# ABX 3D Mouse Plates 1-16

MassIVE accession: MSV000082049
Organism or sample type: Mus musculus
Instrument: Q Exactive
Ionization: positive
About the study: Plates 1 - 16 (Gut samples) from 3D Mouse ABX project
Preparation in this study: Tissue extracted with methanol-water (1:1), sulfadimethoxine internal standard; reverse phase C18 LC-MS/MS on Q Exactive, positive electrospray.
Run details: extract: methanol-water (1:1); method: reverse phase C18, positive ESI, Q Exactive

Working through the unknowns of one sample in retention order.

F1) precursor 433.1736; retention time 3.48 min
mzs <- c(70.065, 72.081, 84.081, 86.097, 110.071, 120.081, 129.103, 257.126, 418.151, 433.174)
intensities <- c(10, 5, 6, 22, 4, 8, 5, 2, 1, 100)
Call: Tentative composition C23H26N2NaO5+.
Peak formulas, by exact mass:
  70.065: C4H8N+
  72.081: C4H10N+
  84.081: C5H10N+
  86.097: C5H12N+
  120.081: C8H10N+
  129.103: C6H13N2O+
  257.126: C13H18N2NaO2+ (loss of C10H8O3)
  433.174: C23H26N2NaO5+ (precursor)

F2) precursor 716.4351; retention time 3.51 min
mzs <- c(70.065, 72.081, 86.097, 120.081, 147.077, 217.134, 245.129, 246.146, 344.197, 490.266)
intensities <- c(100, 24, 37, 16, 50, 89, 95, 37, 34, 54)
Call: C36H58N7O8+; most likely C36H57N7O8 as [M+H]+. No structure assigned.
Peak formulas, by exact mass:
  70.065: C4H8N+
  72.081: C4H10N+
  86.097: C5H12N+
  120.081: C8H10N+
  147.077: C5H11N2O3+
  217.134: C13H17N2O+
  245.129: C14H17N2O2+
  344.197: C19H26N3O3+
  490.266: C24H36N5O6+

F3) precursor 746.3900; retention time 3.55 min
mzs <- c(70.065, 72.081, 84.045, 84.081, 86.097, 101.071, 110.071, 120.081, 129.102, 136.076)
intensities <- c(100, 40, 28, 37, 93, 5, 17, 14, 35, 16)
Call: Low-mass fragments fit 136.076 C8H10NO+, 129.102 C6H13N2O+, 120.081 C8H10N+, 110.071 C5H8N3+, 101.071 C4H9N2O+, 86.097 C5H12N+, 84.081 C5H10N+, 84.045 C4H6NO+, 72.081 C4H10N+, 70.065 C4H8N+. No formula scored well. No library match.

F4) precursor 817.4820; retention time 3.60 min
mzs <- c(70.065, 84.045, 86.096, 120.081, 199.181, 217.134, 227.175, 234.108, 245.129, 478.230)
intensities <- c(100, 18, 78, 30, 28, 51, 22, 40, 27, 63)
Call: Tentative composition C40H65N8O10+.
Peak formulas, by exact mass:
  70.065: C4H8N+
  84.045: C4H6NO+
  86.096: C5H12N+
  120.081: C8H10N+
  199.181: C11H23N2O+
  217.134: C13H17N2O+
  227.175: C12H23N2O2+
  234.108: C8H16N3O5+
  245.129: C14H17N2O2+
  478.230: C22H32N5O7+

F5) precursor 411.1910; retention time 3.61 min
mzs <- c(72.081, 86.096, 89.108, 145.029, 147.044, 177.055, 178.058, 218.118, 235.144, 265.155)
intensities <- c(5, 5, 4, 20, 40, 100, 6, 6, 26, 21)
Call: [M+H]+ of C23H26N2O5, probably COc1cc(C=CC(=O)NCCCCNC(=O)C=Cc2ccc(O)cc2)ccc1O. Likely class: Cinnamic acids and derivatives.
Ranked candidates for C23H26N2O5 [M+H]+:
  COc1cc(C=CC(=O)NCCCCNC(=O)C=Cc2ccc(O)cc2)ccc1O, p=0.71
  Coumaroyl feruloylputrescine, COc1cc(C=CC(=O)N(CCCCN)C(=O)C=Cc2ccc(O)cc2)ccc1O, p=0.04
  other, p=0.25
Peak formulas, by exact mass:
  72.081: C4H10N+
  86.096: C5H12N+
  89.108: C4H13N2+
  145.029: C9H5O2+
  147.044: C9H7O2+ coumaroyl acylium
  177.055: C10H9O3+ feruloyl acylium
  218.118: C13H16NO2+ (*CCCCNC(=O)C=Cc1ccc(O)cc1)
  235.144: C13H19N2O2+ (*NCCCCNC(=O)C=Cc1ccc(O)cc1)
  265.155: C14H21N2O3+ (loss of C9H6O2)

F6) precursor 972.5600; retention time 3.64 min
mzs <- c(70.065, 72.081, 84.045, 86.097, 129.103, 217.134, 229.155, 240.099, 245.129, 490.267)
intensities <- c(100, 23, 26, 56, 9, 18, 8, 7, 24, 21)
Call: Low-mass fragments fit 129.103 C6H13N2O+, 86.097 C5H12N+, 84.045 C4H6NO+, 72.081 C4H10N+, 70.065 C4H8N+. No formula scored well. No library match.

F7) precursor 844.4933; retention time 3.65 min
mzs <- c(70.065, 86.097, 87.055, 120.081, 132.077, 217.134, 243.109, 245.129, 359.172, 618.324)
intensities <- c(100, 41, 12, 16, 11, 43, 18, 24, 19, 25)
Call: Tentative composition C41H66N9O10+.
Peak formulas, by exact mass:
  70.065: C4H8N+
  86.097: C5H12N+
  87.055: C3H7N2O+
  120.081: C8H10N+
  132.077: C4H10N3O2+
  217.134: C13H17N2O+
  243.109: C9H15N4O4+
  245.129: C14H17N2O2+
  618.324: C29H44N7O8+

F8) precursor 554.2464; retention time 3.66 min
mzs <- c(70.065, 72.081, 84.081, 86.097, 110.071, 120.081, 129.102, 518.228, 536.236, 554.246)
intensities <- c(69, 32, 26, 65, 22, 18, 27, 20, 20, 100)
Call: Losses from the precursor: H2O to 536.236. Low-mass fragments fit 129.102 C6H13N2O+, 120.081 C8H10N+, 110.071 C5H8N3+, 86.097 C5H12N+, 84.081 C5H10N+, 72.081 C4H10N+, 70.065 C4H8N+. Candidate ion formulas, none certain: C27H37N3NaO8+ 0.14. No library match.

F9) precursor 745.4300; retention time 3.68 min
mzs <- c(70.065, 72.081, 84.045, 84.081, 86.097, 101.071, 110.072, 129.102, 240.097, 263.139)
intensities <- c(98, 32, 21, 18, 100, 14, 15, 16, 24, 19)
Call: Low-mass fragments fit 129.102 C6H13N2O+, 110.072 C5H8N3+, 101.071 C4H9N2O+, 86.097 C5H12N+, 84.081 C5H10N+, 84.045 C4H6NO+, 72.081 C4H10N+, 70.065 C4H8N+. No formula scored well. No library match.

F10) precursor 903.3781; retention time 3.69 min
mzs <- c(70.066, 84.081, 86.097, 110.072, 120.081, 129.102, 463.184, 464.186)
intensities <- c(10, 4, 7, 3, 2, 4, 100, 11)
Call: Low-mass fragments fit 86.097 C5H12N+, 70.066 C4H8N+. No formula scored well. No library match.

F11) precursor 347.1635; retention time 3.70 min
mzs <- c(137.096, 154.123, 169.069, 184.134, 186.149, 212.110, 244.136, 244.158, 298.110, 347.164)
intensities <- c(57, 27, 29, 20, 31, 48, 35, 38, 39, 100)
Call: Low-mass fragments fit 154.123 C9H16NO+, 137.096 C9H13O+. Candidate ion formulas, none certain: C15H27N2O5S+ 0.44. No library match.

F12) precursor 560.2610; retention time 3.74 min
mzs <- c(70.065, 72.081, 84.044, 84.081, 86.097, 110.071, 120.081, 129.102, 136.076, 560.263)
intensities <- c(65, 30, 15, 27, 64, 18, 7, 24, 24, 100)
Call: Low-mass fragments fit 136.076 C8H10NO+, 120.081 C8H10N+, 110.071 C5H8N3+, 86.097 C5H12N+, 84.081 C5H10N+, 84.044 C4H6NO+, 72.081 C4H10N+, 70.065 C4H8N+. No formula scored well. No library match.

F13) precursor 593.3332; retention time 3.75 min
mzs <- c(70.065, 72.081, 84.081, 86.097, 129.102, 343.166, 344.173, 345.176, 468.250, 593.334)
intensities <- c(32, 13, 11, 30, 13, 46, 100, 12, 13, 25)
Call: Tentative composition C33H45N4O6+. Likely class: Tetrapyrroles and derivatives. A better scan would help confirm this.
Ranked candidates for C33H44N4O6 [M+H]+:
  CCC1=C(C)C(Cc2[nH]c(C=C3N=C(CC4NC(=O)C(C)C4CC)C(C)=C3CCC(=O)O)c(CCC(=O)O)c2C)NC1=O (in silico), p=0.11
  other, p=0.89
Peak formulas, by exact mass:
  70.065: C4H8N+
  72.081: C4H10N+
  84.081: C5H10N+
  86.097: C5H12N+
  129.102: C6H13N2O+
  343.166: C19H23N2O4+
  344.173: C19H24N2O4+•
  468.250: C26H34N3O5+ (loss of C7H11NO)
  593.334: C33H45N4O6+ (precursor)

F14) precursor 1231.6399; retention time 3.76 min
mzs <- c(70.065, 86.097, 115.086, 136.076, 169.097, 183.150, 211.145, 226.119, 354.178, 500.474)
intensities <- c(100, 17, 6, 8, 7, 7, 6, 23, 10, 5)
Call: Low-mass fragments fit 169.097 C8H13N2O2+, 136.076 C8H10NO+, 115.086 C5H11N2O+, 86.097 C5H12N+, 70.065 C4H8N+. No formula scored well. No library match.

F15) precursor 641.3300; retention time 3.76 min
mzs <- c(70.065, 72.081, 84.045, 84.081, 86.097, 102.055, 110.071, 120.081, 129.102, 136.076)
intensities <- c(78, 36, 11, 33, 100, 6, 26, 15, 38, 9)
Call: Low-mass fragments fit 136.076 C8H10NO+, 129.102 C6H13N2O+, 120.081 C8H10N+, 110.071 C5H8N3+, 102.055 C4H8NO2+, 86.097 C5H12N+, 84.081 C5H10N+, 84.045 C4H6NO+, 72.081 C4H10N+, 70.065 C4H8N+. No formula scored well. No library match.

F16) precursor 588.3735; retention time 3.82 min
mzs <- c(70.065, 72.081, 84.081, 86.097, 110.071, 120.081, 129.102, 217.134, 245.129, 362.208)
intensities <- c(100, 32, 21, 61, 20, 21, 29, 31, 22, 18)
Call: Tentative composition C31H50N5O6+. A better scan would help confirm this.
Peak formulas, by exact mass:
  70.065: C4H8N+
  72.081: C4H10N+
  84.081: C5H10N+
  86.097: C5H12N+
  110.071: C5H8N3+
  120.081: C8H10N+
  129.102: C6H13N2O+
  217.134: C13H17N2O+
  245.129: C14H17N2O2+
  362.208: C19H28N3O4+

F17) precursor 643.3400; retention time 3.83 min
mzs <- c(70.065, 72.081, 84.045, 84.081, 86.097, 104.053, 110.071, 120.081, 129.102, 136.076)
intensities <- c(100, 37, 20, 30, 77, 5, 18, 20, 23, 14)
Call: Low-mass fragments fit 136.076 C8H10NO+, 129.102 C6H13N2O+, 120.081 C8H10N+, 110.071 C5H8N3+, 86.097 C5H12N+, 84.081 C5H10N+, 84.045 C4H6NO+, 72.081 C4H10N+, 70.065 C4H8N+. Candidate ion formulas, none certain: C26H51N4O14+ 0.13. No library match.

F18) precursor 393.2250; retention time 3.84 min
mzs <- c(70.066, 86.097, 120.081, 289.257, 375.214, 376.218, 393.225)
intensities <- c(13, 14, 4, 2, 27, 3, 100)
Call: Low-mass fragments fit 120.081 C8H10N+, 86.097 C5H12N+, 70.066 C4H8N+. No formula scored well. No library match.

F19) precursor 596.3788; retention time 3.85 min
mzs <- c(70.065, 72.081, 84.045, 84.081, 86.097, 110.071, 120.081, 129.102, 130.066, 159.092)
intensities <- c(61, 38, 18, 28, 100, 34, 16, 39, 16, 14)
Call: Low-mass fragments fit 159.092 C10H11N2+, 130.066 C9H8N+, 129.102 C6H13N2O+, 120.081 C8H10N+, 110.071 C5H8N3+, 86.097 C5H12N+, 84.081 C5H10N+, 84.045 C4H6NO+, 72.081 C4H10N+, 70.065 C4H8N+. No formula scored well. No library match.

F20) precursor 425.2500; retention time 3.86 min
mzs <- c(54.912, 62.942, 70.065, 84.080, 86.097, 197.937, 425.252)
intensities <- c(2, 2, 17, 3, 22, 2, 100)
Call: Low-mass fragments fit 86.097 C5H12N+, 84.080 C5H10N+, 70.065 C4H8N+. No formula scored well. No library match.

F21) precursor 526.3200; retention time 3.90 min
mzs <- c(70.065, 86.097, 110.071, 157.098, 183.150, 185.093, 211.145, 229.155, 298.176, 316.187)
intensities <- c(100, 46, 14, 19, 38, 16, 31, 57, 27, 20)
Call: Low-mass fragments fit 157.098 C7H13N2O2+, 110.071 C5H8N3+, 86.097 C5H12N+, 70.065 C4H8N+. No formula scored well. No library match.

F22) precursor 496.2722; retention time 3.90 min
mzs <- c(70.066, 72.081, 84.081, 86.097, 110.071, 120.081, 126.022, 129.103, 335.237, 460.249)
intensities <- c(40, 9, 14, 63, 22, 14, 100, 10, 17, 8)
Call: C26H42NO6S+; most likely C26H41NO6S as [M+H]+. No structure assigned. Likely class: Steroids and steroid derivatives.
Peak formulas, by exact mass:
  70.066: C4H8N+
  72.081: C4H10N+
  84.081: C5H10N+
  86.097: C5H12N+
  120.081: C8H10N+
  126.022: C2H8NO3S+
  335.237: C24H31O+ (loss of C2H11NO5S)

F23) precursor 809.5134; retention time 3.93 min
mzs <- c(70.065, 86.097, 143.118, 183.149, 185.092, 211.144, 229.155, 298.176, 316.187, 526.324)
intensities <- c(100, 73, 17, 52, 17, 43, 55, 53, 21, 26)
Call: [M+H]+ of C39H68N8O10; a weak lead is CCC(C)C(NC(=O)C(N)CO)C(=O)NC(C(=O)N1CCCC1C(=O)NCC(=O)NC(CC(C)C)C(=O)N1CCCC1C(=O)NC(CC(C)C)C(=O)O)C(C)CC or something close to it.
Peak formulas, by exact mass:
  70.065: C4H8N+
  86.097: C5H12N+
  143.118: C7H15N2O+
  183.149: C10H19N2O+
  185.092: C8H13N2O3+
  211.144: C11H19N2O2+
  229.155: C11H21N2O3+
  298.176: C14H24N3O4+
  316.187: C14H26N3O5+
  526.324: C25H44N5O7+

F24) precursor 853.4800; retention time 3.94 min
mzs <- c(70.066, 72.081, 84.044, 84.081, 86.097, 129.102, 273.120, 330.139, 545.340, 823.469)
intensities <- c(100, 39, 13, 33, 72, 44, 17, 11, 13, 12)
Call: Losses from the precursor: CH2O to 823.469. Low-mass fragments fit 129.102 C6H13N2O+, 86.097 C5H12N+, 84.081 C5H10N+, 84.044 C4H6NO+, 72.081 C4H10N+, 70.066 C4H8N+. No formula scored well. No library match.

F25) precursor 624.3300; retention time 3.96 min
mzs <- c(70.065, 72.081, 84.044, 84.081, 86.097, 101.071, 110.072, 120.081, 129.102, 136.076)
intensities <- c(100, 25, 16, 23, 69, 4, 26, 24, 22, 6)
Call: Low-mass fragments fit 136.076 C8H10NO+, 129.102 C6H13N2O+, 120.081 C8H10N+, 110.072 C5H8N3+, 86.097 C5H12N+, 84.081 C5H10N+, 84.044 C4H6NO+, 72.081 C4H10N+, 70.065 C4H8N+. No formula scored well. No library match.

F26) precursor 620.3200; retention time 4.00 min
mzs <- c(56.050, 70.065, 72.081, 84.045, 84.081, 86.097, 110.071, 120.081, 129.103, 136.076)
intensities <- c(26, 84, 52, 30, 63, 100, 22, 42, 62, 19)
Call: Low-mass fragments fit 136.076 C8H10NO+, 129.103 C6H13N2O+, 120.081 C8H10N+, 110.071 C5H8N3+, 86.097 C5H12N+, 84.081 C5H10N+, 84.045 C4H6NO+, 72.081 C4H10N+, 70.065 C4H8N+, 56.050 C3H6N+. No formula scored well. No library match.

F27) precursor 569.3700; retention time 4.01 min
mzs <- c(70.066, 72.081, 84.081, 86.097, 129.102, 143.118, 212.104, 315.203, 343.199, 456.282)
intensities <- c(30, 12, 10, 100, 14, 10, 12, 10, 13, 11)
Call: Low-mass fragments fit 143.118 C7H15N2O+, 129.102 C6H13N2O+, 86.097 C5H12N+, 84.081 C5H10N+, 72.081 C4H10N+, 70.066 C4H8N+. Candidate ion formulas, none certain: C32H49N4O5+ 0.14. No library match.

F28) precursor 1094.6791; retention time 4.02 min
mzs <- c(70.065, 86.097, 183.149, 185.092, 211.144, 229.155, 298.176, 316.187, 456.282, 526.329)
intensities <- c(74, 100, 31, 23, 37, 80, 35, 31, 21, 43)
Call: Low-mass fragments fit 86.097 C5H12N+, 70.065 C4H8N+. No formula scored well. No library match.

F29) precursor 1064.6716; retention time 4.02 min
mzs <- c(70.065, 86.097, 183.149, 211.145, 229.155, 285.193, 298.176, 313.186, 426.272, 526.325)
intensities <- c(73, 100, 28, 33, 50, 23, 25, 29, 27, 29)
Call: Low-mass fragments fit 86.097 C5H12N+, 70.065 C4H8N+. No formula scored well. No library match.

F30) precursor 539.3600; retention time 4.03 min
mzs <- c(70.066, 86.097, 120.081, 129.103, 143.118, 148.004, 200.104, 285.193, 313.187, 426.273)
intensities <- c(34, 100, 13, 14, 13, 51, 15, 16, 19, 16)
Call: Low-mass fragments fit 143.118 C7H15N2O+, 129.103 C6H13N2O+, 120.081 C8H10N+, 86.097 C5H12N+, 70.066 C4H8N+. No formula scored well. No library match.

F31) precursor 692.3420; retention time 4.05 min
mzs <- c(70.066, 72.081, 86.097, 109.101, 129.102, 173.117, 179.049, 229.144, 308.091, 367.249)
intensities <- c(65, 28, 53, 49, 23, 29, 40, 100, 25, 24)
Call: Low-mass fragments fit 173.117 C9H17O3+, 129.102 C6H13N2O+, 109.101 C8H13+, 86.097 C5H12N+, 72.081 C4H10N+, 70.066 C4H8N+. No formula scored well. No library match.

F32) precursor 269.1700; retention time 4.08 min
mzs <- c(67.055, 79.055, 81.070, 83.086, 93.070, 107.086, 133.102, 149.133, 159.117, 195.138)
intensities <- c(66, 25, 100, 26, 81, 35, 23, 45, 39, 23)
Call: Low-mass fragments fit 149.133 C11H17+, 133.102 C10H13+, 107.086 C8H11+, 93.070 C7H9+, 83.086 C6H11+, 81.070 C6H9+, 79.055 C6H7+, 67.055 C5H7+. No formula scored well. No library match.

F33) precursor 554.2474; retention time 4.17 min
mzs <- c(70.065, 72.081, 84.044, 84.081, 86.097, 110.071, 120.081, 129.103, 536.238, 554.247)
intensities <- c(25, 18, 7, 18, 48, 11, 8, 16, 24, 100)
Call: Losses from the precursor: H2O to 536.238. Low-mass fragments fit 129.103 C6H13N2O+, 120.081 C8H10N+, 110.071 C5H8N3+, 86.097 C5H12N+, 84.081 C5H10N+, 84.044 C4H6NO+, 72.081 C4H10N+, 70.065 C4H8N+. Candidate ion formulas, none certain: C27H37N3NaO8+ 0.30. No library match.

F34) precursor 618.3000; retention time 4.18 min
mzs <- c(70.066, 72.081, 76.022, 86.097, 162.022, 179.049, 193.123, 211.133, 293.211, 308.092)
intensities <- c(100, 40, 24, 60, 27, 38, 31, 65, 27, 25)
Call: Low-mass fragments fit 86.097 C5H12N+, 72.081 C4H10N+, 70.066 C4H8N+. No formula scored well. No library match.
